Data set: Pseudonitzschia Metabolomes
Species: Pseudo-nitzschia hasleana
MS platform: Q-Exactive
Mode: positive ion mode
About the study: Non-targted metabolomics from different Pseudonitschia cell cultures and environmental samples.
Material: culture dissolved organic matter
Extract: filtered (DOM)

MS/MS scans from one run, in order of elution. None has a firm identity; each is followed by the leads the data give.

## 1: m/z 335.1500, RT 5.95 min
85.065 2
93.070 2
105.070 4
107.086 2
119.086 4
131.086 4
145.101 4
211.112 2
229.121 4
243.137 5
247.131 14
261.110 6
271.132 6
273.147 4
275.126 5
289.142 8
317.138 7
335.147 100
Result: Low-mass fragments fit 145.101 C11H13+, 131.086 C10H11+, 119.086 C9H11+, 107.086 C8H11+, 105.070 C8H9+, 93.070 C7H9+, 85.065 C5H9O+.

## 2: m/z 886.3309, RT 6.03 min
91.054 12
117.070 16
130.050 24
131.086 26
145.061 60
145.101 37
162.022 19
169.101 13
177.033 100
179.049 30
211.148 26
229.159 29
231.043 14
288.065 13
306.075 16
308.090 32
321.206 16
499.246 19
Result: Low-mass fragments fit 169.101 C13H13+, 145.101 C11H13+, 145.061 C5H9N2O3+, 131.086 C10H11+, 130.050 C5H8NO3+, 117.070 C9H9+, 91.054 C7H7+.

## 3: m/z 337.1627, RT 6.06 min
81.070 6 C6H9+
97.065 3 C6H9O+
109.065 5 C7H9O+
111.080 3 C7H11O+
119.086 5 C9H11+
123.080 6 C8H11O+
133.101 3 C10H13+
161.097 6 C11H13O+ (loss of C5H13NaO5)
164.070 6
175.112 3 C12H15O+ (loss of C4H11NaO5)
249.146 11 C13H22NaO3+ (loss of C3H4O3)
273.148 6
291.124 6
291.157 7 C15H24NaO4+ (loss of CH2O2)
301.142 7
319.153 16 C16H24NaO5+ (loss of H2O)
319.190 5
337.162 100 C16H26NaO6+ precursor
Result: Ion C16H26NaO6+, likely [M+Na]+ of C16H26O6; structure open. This scan alone may not settle the call. Confidence 0.75.

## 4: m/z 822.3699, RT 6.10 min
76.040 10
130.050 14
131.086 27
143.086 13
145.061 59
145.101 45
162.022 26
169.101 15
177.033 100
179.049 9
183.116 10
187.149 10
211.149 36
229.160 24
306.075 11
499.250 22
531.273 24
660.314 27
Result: Low-mass fragments fit 169.101 C13H13+, 145.101 C11H13+, 145.061 C5H9N2O3+, 143.086 C11H11+, 131.086 C10H11+, 130.050 C5H8NO3+, 76.040 C2H6NO2+.

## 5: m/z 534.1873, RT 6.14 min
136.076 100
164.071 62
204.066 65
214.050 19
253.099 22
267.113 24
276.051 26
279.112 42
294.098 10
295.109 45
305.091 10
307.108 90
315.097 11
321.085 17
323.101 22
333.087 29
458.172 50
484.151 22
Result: Low-mass fragments fit 136.076 C8H10NO+. Often a marker: 136.076 (tyrosine immonium); isomers are possible. Tentative formulas, best first: C28H28N3O8+, score 0.22.

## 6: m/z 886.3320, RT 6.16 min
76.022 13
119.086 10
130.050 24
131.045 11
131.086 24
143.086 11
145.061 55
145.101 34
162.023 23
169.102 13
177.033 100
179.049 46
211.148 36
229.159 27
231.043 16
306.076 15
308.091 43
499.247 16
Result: Low-mass fragments fit 169.102 C13H13+, 145.101 C11H13+, 145.061 C5H9N2O3+, 143.086 C11H11+, 131.086 C10H11+, 130.050 C5H8NO3+, 119.086 C9H11+.

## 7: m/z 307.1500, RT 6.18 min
81.070 5 C6H9+
95.086 5 C7H11+
97.065 3 C6H9O+
107.086 3 C8H11+
109.101 3 C8H13+ (loss of C7H11NaO5)
119.085 3 C9H11+ (loss of C6H13NaO5)
123.081 4 C8H11O+ (loss of C7H13NaO4)
133.101 3 C10H13+ (loss of C5H11NaO5)
149.096 3 C10H13O+ (loss of C5H11NaO4)
151.076 3 C9H11O2+ (loss of C6H13NaO3)
229.123 3 C15H17O2+ (loss of H7NaO3)
233.117 3 C14H17O3+ (loss of CH7NaO2)
249.110 4 C12H18NaO4+ (loss of C3H6O)
261.148 4
271.170 3
289.143 5
289.179 3
307.152 100 C15H24NaO5+ precursor
Result: Ion formula probably C15H24NaO5+. Confidence 0.76.

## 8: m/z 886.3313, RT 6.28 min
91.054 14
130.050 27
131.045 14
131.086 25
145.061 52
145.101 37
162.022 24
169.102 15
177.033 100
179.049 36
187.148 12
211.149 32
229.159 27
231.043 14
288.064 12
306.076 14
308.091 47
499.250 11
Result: Low-mass fragments fit 169.102 C13H13+, 145.101 C11H13+, 145.061 C5H9N2O3+, 131.086 C10H11+, 130.050 C5H8NO3+, 91.054 C7H7+.

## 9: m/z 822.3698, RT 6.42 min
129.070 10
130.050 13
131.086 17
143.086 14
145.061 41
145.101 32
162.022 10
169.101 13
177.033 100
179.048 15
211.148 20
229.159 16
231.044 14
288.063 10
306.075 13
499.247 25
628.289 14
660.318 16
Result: Losses from the precursor: C6H10O5 to 660.318. Low-mass fragments fit 169.101 C13H13+, 145.101 C11H13+, 145.061 C5H9N2O3+, 143.086 C11H11+, 131.086 C10H11+, 130.050 C5H8NO3+, 129.070 C10H9+.

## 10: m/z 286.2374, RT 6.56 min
83.049 21 C5H7O+
88.076 48 C4H10NO+ (loss of C12H22O2)
106.086 100 C4H12NO2+ (loss of C12H20O)
115.075 13 C6H11O2+ (loss of C10H21NO)
121.101 7 C9H13+ (loss of C7H19NO3)
123.081 33 C8H11O+ (loss of C8H21NO2)
139.075 17 C8H11O2+ (loss of C8H21NO)
205.123 12
211.133 21
223.133 8
225.186 21 C14H25O2+ (loss of C2H7NO)
233.117 36
240.055 63
251.128 25
251.165 8
258.065 14
269.139 8
286.238 17 C16H32NO3+ precursor
Result: Tentatively the lipid FA 12:1 amide of diethanolamine (C16H31NO3, [M+H]+). This scan alone may not settle the call. Confidence 0.70.

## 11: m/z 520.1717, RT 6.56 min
150.055 40 C8H8NO2+
204.066 32 C11H10NO3+
265.097 19 C16H13N2O2+
276.050 17 C13H10NO6+
293.092 17 C17H13N2O3+
294.099 28 C17H14N2O3+•
309.087 16 C17H13N2O4+
321.087 25 C18H13N2O4+ (loss of C9H13NO4)
398.151 21 C24H20N3O3+ (loss of C3H6O5)
400.129 16 C23H18N3O4+ (loss of C4H8O4)
402.145 16 C23H20N3O4+ (loss of C4H6O4)
408.135 20 C25H18N3O3+ (loss of C2H8O5)
424.130 27 C25H18N3O4+ (loss of C2H8O4)
426.145 54 C25H20N3O4+ (loss of C2H6O4)
428.124 18 C24H18N3O5+ (loss of C3H8O3)
444.156 32 C25H22N3O5+ (loss of C2H4O3)
452.125 25 C26H18N3O5+ (loss of CH8O3)
470.135 100 C26H20N3O6+ (loss of CH6O2)
Result: Ion formula probably C27H26N3O8+. Confidence 0.70.

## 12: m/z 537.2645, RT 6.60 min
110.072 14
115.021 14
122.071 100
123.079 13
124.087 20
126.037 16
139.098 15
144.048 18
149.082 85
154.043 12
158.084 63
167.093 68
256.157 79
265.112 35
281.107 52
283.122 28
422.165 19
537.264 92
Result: Low-mass fragments fit 167.093 C7H11N4O+, 149.082 C7H9N4+, 139.098 C6H11N4+, 124.087 C6H10N3+, 122.071 C6H8N3+, 110.072 C5H8N3+. Tentative formulas, best first: C28H37N6O3S+, score 0.09.

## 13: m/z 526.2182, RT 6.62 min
107.073 4
122.097 100 C8H12N+
124.112 11 C8H14N+
176.107 5 C11H14NO+
180.065 6 C9H10NO3+
269.092 4
271.108 5 C15H15N2O3+
287.138 9
297.087 5 C16H13N2O4+
315.097 15 C16H15N2O5+
317.113 10 C16H17N2O5+
323.124 4
345.108 8 C17H17N2O6+ (loss of C10H15NO2)
375.119 36 C18H19N2O7+ (loss of C9H13NO)
377.135 22 C18H21N2O7+ (loss of C9H11NO)
389.135 4 C19H21N2O7+ (loss of C8H11NO)
498.224 23 C26H32N3O7+ (loss of CO)
526.211 4
Result: Ion formula probably C27H32N3O8+. Confidence 0.61.

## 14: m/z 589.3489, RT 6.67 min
79.052 4
94.063 4
96.079 3
105.068 6
114.089 6
133.098 4
150.089 6
168.099 7
178.120 9
196.130 5
318.242 3
336.254 5 C20H34NO3+
450.301 3
468.311 4
509.338 3
527.348 14 C31H47N2O5+ (loss of CH2O3)
545.359 100 C31H49N2O6+ (loss of CO2)
589.350 18 C32H49N2O8+ precursor
Result: Ion formula probably C32H49N2O8+. Confidence 0.79.

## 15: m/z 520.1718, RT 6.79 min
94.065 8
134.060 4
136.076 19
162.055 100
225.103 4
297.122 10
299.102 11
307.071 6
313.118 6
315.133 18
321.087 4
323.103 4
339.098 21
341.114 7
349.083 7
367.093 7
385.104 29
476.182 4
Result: Low-mass fragments fit 136.076 C8H10NO+, 94.065 C6H8N+. Often a marker: 136.076 (tyrosine immonium); isomers are possible. Tentative formulas, best first: C27H26N3O8+, score 0.22.

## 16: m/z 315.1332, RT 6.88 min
81.070 4 C6H9+
109.065 5 C7H9O+
119.085 2
122.096 55 C8H12N+ (loss of C9H7NO4)
136.076 4
150.092 24 C9H12NO+ (loss of C8H7NO3)
151.099 7
212.094 2
213.103 7 C13H13N2O+ (loss of C4H6O3)
226.074 26 C13H10N2O2+•
227.120 8
229.098 19 C13H13N2O2+ (loss of C4H6O2)
240.090 10 C14H12N2O2+•
241.097 100 C14H13N2O2+ (loss of C3H6O2)
255.113 27 C15H15N2O2+ (loss of C2H4O2)
283.108 82 C16H15N2O3+ (loss of CH4O)
287.138 9 C16H19N2O3+ (loss of CO)
297.121 2
Result: Ion formula probably C17H19N2O4+. This scan alone may not settle the call. Confidence 0.73.
Ranked candidates for C17H18N2O4 [M+H]+: DMCM, CCc1c(C(=O)OC)ncc2[nH]c3cc(OC)c(OC)cc3c12 (24%) | COC(=O)C=C1c2[nH]c3cc(OC)ccc3c2CCN1C(C)=O (15%) | something else (61%)

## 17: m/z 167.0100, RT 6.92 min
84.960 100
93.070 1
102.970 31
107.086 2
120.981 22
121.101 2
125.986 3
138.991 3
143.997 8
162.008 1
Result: Probably not a sample metabolite as such: calcium adduct ion, CaC3H8N2O2Na+. Confidence 0.86.

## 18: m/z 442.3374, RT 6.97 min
99.081 3
101.096 1
115.076 8 C6H11O2+
117.091 100 C6H13O2+
131.070 10 C6H11O3+
140.068 3
145.086 2
175.133 39 C9H19O3+
233.175 10 C12H25O4+
251.185 5 C12H27O5+ (loss of C9H21NO3)
291.217 1
309.228 1
425.312 12 C21H45O8+ (loss of NH3)
Result: [M+NH4]+ of C21H44O8, probably PPG (7), CC(O)COC(C)COC(C)COC(C)COC(C)COC(C)COC(C)CO. Likely class: Organooxygen compounds. Confidence 0.76.
Ranked candidates for C21H44O8 [M+NH4]+: PPG (7), CC(O)COC(C)COC(C)COC(C)COC(C)COC(C)COC(C)CO (76%) | CC(O)COCC(C)OCC(C)OCC(C)OCC(C)OCC(C)OCC(C)O (4%) | something else (20%)

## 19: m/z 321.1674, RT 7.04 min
85.065 5 C5H9O+
93.070 2 C7H9+
95.086 6 C7H11+
107.086 6 C8H11+
109.101 3 C8H13+
111.081 2 C7H11O+
119.086 2 C9H11+
123.081 5 C8H11O+ (loss of C8H15NaO4)
133.101 4 C10H13+ (loss of C6H13NaO5)
145.101 5 C11H13+ (loss of C5H13NaO5)
211.148 4
229.159 4 C16H21O+ (loss of H5NaO4)
263.125 11 C13H20NaO4+ (loss of C3H6O)
275.164 5
285.151 3
303.158 9 C16H24NaO4+ (loss of H2O)
303.195 4
321.168 100 C16H26NaO5+ precursor
Result: Ion C16H26NaO5+, likely [M+Na]+ of C16H26O5; structure open. Confidence 0.86.

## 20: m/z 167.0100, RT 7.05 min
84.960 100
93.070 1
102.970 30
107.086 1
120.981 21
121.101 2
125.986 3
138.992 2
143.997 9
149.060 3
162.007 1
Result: Probably not a sample metabolite as such: calcium adduct ion, CaC3H8N2O2Na+. Confidence 0.86.

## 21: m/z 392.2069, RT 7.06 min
79.054 5 C6H7+
93.070 6 C7H9+
95.085 6 C7H11+
148.076 20 C9H10NO+
149.024 10 C8H5O3+
164.071 78 C9H10NO2+
174.055 4 C10H8NO2+
176.071 26 C10H10NO2+
178.087 4 C10H12NO2+
192.066 28 C10H10NO3+
194.082 6 C10H12NO3+ (loss of C11H18O3)
204.066 5 C11H10NO3+ (loss of C10H20O3)
222.076 6 C11H12NO4+ (loss of C10H18O2)
224.093 6
314.175 15 C19H24NO3+ (loss of C2H6O3)
342.172 6
360.181 25 C20H26NO5+ (loss of CH4O)
392.208 100 C21H30NO6+ precursor
Result: Ion formula probably C21H30NO6+. Confidence 0.81.

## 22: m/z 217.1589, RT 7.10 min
83.049 28 C5H7O+ (loss of C10H14)
105.070 47 C8H9+ (loss of C7H12O)
107.086 31 C8H11+ (loss of C7H10O)
119.086 54 C9H11+ (loss of C6H10O)
129.070 27 C10H9+ (loss of C5H12O)
131.086 30 C10H11+ (loss of C5H10O)
133.101 47 C10H13+ (loss of C5H8O)
142.078 41 C11H10+•
143.086 57 C11H11+ (loss of C4H10O)
145.101 28 C11H13+ (loss of C4H8O)
156.094 27 C12H12+•
157.102 68 C12H13+ (loss of C3H8O)
171.117 27 C13H15+ (loss of C2H6O)
173.133 56 C13H17+ (loss of C2H4O)
182.096 30
199.148 48 C15H19+ (loss of H2O)
200.107 100
217.159 51 C15H21O+ precursor
Result: Composition C15H21O+; not identified further. Confidence 1.00.

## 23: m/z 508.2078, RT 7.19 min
140.069 4
150.091 11 C9H12NO+
152.071 8 C8H10NO2+
164.071 3
166.087 5 C9H12NO2+
194.081 11 C10H12NO3+
267.113 4 C16H15N2O2+
271.144 3
283.144 4
295.107 7 C17H15N2O3+
313.118 15 C17H17N2O4+ (loss of C10H13NO3)
325.118 100 C18H17N2O4+ (loss of C9H13NO3)
327.134 20 C18H19N2O4+ (loss of C9H11NO3)
353.114 22 C19H17N2O5+ (loss of C8H13NO2)
355.129 10 C19H19N2O5+ (loss of C8H11NO2)
371.125 3
385.140 13 C20H21N2O6+ (loss of C7H9NO)
458.169 4
Result: Ion formula probably C27H30N3O7+. Confidence 0.64.

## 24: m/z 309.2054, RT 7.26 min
81.070 13 C6H9+
95.086 10 C7H11+
107.086 10 C8H11+
109.101 10 C8H13+
111.081 11 C7H11O+ (loss of C11H18O3)
123.081 71 C8H11O+ (loss of C10H18O3)
139.075 10 C8H11O2+ (loss of C10H18O2)
151.075 35 C9H11O2+ (loss of C9H18O2)
165.091 11 C10H13O2+ (loss of C8H16O2)
177.091 19 C11H13O2+ (loss of C7H16O2)
189.128 23 C13H17O+ (loss of C5H12O3)
207.138 33 C13H19O2+ (loss of C5H10O2)
215.143 11 C15H19O+ (loss of C3H10O3)
235.132 19 C14H19O3+ (loss of C4H10O)
251.127 23 C14H19O4+ (loss of C4H10)
291.159 9
291.195 28 C18H27O3+ (loss of H2O)
309.205 100 C18H29O4+ precursor
Result: Composition C18H29O4+; not identified further. This scan alone may not settle the call. Confidence 0.93.

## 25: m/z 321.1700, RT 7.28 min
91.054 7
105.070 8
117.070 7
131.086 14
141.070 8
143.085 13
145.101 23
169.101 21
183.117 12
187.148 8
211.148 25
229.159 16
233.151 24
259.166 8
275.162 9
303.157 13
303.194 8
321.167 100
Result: Low-mass fragments fit 169.101 C13H13+, 145.101 C11H13+, 143.085 C11H11+, 141.070 C11H9+, 131.086 C10H11+, 117.070 C9H9+, 105.070 C8H9+, 91.054 C7H7+. Often a marker: 91.054 (benzyl or tropylium); isomers are possible.
